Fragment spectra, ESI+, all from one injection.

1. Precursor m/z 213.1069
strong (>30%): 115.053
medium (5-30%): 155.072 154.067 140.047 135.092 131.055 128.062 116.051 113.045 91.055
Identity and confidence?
Ranked ion formulas (unconfirmed): C10H17N2OS+ (score 0.59, explains 57%). If right, neutral C10H16N2OS, [M+H]+. Assuming C10H17N2OS+: fragment formulas: 154.067 C8H12NS+, 135.092 C8H11N2+, 116.051 C5H10NS+, 115.053 C9H7+, 91.055 C7H7+. RT = 6.6 min

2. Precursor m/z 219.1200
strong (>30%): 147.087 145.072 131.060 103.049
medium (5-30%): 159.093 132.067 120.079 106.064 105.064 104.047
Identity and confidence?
Fragments with one fitting formula: 106.064 C7H8N+. RT = 6.6 min

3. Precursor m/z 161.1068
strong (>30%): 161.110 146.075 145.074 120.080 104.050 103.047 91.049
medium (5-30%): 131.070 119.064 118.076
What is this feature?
Fragments with one fitting formula: 120.080 C8H10N+, 104.050 C7H6N+. Possible markers: 120.080 (phenylalanine immonium). RT = 6.8 min

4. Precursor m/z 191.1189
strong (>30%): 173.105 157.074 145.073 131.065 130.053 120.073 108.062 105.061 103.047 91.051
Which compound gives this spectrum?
Not annotated. RT = 6.8 min

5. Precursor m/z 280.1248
strong (>30%): 280.123 [precursor]
medium (5-30%): 262.111 [C12H16N5S+] 196.068 148.062 [C6H6N5+] 123.064 122.058 [C5H6N4+•] 121.051 [C5H5N4+]
weak (<5%): 263.116 135.055 [C7H7N2O+] 133.039 [C7H5N2O+]
Annotation?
Ion C12H18N5OS+, likely [M+H]+ of C12H17N5OS; structure open. RT = 7.1 min.
Possible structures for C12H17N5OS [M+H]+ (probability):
CSc1nc(NCC=C(C)CO)c2c(ncn2C)n1: 0.13
none of these: 0.87

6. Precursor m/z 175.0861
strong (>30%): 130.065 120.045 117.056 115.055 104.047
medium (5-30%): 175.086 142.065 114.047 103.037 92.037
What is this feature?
Ion C10H11N2O+, likely [M+H]+ of C10H10N2O; structure open. RT = 7.2 min

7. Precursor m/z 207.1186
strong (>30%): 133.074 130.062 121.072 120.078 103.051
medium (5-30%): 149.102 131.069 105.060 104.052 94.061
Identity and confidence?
Unknown. RT = 7.3 min

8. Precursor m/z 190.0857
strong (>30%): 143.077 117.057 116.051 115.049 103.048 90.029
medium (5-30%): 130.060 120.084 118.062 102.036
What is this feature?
Ion C11H12NO2+, likely [M+H]+ of C11H11NO2; structure open. Some main peaks are unassigned, so the spectrum may be mixed. RT = 7.3 min

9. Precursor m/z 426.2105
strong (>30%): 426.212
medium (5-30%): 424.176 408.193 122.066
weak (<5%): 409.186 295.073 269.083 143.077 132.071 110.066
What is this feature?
Not annotated. RT = 7.3 min

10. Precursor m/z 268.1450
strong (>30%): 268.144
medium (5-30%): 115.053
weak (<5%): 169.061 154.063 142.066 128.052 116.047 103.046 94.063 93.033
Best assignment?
Ion formula probably C16H18N3O+. RT = 7.4 min

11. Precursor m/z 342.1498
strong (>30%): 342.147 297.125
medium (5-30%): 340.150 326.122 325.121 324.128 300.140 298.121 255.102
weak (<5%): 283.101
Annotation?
Precursor loses NH3 to 325.121. Ranked ion formulas (unconfirmed): C23H20NO2+ (score 0.68, explains 47%). Assuming C23H20NO2+: fragment formulas: 325.121 C23H17O2+, 298.121 C21H16NO+, 297.125 C22H17O+. RT = 7.5 min

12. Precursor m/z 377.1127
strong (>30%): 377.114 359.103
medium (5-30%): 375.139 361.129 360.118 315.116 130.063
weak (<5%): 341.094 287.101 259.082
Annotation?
Ion formula probably C21H17N2O5+. A better scan would help confirm this. RT = 7.5 min

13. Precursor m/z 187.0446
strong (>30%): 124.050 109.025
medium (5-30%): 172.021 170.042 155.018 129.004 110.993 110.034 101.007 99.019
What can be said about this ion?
Precursor loses CH4O to 155.018. RT = 7.5 min

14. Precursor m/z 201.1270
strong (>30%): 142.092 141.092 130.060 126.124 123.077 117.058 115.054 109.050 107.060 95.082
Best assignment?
Fragments with one fitting formula: 115.054 C9H7+. RT = 7.7 min

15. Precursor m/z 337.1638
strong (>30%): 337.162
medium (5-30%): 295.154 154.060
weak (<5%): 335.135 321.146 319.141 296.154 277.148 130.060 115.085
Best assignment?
Fragments with one fitting formula: 115.085 C5H11N2O+. RT = 7.7 min

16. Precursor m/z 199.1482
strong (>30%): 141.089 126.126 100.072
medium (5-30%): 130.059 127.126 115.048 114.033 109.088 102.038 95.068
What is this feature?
No annotation. RT = 7.7 min

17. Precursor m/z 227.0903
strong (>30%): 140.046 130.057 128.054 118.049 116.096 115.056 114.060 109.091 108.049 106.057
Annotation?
Fragments with one fitting formula: 118.049 C4H8NO3+. RT = 7.7 min

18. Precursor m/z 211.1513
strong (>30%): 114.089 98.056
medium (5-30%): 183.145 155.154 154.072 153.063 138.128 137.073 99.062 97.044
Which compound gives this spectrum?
Unassigned. RT = 7.8 min

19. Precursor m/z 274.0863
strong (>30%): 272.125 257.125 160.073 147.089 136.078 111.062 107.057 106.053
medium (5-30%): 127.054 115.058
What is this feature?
Ion formula probably C18H12NO2+. Another ion of the same compound would help confirm this. Some main peaks are unassigned, so the spectrum may be mixed. RT = 7.8 min

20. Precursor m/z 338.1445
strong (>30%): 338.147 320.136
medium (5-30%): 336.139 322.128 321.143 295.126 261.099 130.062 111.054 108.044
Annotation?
Fragments with one fitting formula: 111.054 C5H7N2O+. Ranked ion formulas (unconfirmed): C14H20N5O5+ (score 0.15, explains 72%). RT = 7.8 min

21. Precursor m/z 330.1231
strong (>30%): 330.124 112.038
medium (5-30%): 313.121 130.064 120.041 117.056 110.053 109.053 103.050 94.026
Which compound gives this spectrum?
No annotation. RT = 7.8 min

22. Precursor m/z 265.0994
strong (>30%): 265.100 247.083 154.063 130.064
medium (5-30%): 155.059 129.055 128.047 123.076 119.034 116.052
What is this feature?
Unknown. RT = 7.8 min

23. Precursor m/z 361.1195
strong (>30%): 361.119 [precursor]
medium (5-30%): 359.138 343.106 [C21H15N2O3+] 325.094 [C21H13N2O2+] 315.110 [C20H15N2O2+] 299.086 297.103 [C20H13N2O+] 272.093 [C18H12N2O+•] 271.086 [C18H11N2O+] 110.072
Annotation?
Ion formula probably C21H17N2O4+. RT = 7.9 min

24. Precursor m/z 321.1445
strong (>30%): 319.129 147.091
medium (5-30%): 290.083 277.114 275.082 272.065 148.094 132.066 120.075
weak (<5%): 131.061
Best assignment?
Ion formula probably C16H21N2O5+. RT = 8.0 min

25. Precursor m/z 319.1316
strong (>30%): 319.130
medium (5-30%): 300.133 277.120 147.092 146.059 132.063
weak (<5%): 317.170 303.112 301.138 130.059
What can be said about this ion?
Precursor loses C2H2O to 277.120. RT = 8.0 min

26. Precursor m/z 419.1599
strong (>30%): 419.159 387.132 [C23H19N2O4+]
medium (5-30%): 388.135 369.117 359.140 [C22H19N2O3+] 345.115 130.065 [C9H8N+]
weak (<5%): 389.135 344.118 315.138 [C22H19O2+]
Which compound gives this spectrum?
Ion formula probably C24H23N2O5+. RT = 8.1 min

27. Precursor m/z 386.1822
strong (>30%): 386.182 [precursor]
medium (5-30%): 368.173 [C19H22N5O3+] 342.188 132.043 122.069
weak (<5%): 384.160 369.172 249.135 123.075 105.032 [C7H5O+]
What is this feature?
Ion C19H24N5O4+, likely [M+H]+ of C19H23N5O4; structure open. RT = 8.1 min

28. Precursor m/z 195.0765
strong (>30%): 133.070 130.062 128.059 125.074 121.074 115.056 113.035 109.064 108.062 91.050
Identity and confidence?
Ion formula probably C9H11N2O3+. RT = 8.2 min

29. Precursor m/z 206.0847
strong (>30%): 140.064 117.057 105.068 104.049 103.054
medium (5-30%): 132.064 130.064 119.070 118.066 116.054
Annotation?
Ranked ion formulas (unconfirmed): C8H16NO3S+ (score 0.77, explains 66%). If right, neutral C8H15NO3S, [M+H]+. Assuming C8H16NO3S+: assigned ions: 132.064 C5H10NO3+, 119.070 C5H11O3+, 105.068 C8H9+, 104.049 C7H6N+, 103.054 C8H7+. RT = 8.3 min

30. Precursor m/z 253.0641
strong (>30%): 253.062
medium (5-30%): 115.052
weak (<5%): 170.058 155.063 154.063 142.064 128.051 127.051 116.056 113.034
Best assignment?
Fragments with one fitting formula: 113.034 C4H5N2O2+. RT = 8.4 min

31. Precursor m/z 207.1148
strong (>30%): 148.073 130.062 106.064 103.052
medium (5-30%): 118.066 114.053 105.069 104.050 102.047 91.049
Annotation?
Fragments with one fitting formula: 105.069 C8H9+, 104.050 C7H6N+. RT = 8.4 min

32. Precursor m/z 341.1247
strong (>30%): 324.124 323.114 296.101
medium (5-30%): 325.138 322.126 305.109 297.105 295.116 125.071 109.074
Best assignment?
Precursor loses H2O to 323.114, CH3NO to 296.101. Fragments with one fitting formula: 125.071 C6H9N2O+. RT = 8.4 min

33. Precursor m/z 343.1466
strong (>30%): 343.143 [precursor] 325.132 [C22H17N2O+] 281.107 [C20H13N2+]
medium (5-30%): 326.131 297.132 283.121 [C20H15N2+] 282.113 [C20H14N2+•] 269.113 268.096 130.063
Best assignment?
Ion formula probably C22H19N2O2+. A better scan would help confirm this. RT = 8.5 min

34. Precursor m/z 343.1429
strong (>30%): 343.142 [precursor] 325.133 [C22H17N2O+]
medium (5-30%): 326.133 297.137 [C21H17N2+] 283.121 282.115 [C20H14N2+•] 281.107 [C20H13N2+] 269.101 268.102
weak (<5%): 295.121 [C21H15N2+]
What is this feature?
Ion C22H19N2O2+, likely [M+H]+ of C22H18N2O2; structure open. RT = 8.6 min

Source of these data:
Organism: Streptomyces
Acquired on: micrOTOF-Q II
Study design: Marine bacteria isolates were grown in A1 liquid medium and extracted with ethyl acetate for molecular networking. Isolates are annotated with insecticidal and cytotoxic activity and origin.
Run details: extract: ethyl acetate; medium: A1 liquid medium; setting: deep sea; method: C18 reverse phase, ESI positive, micrOTOF-Q II; insecticidal activity class: C; material: bacterial culture extract
Study: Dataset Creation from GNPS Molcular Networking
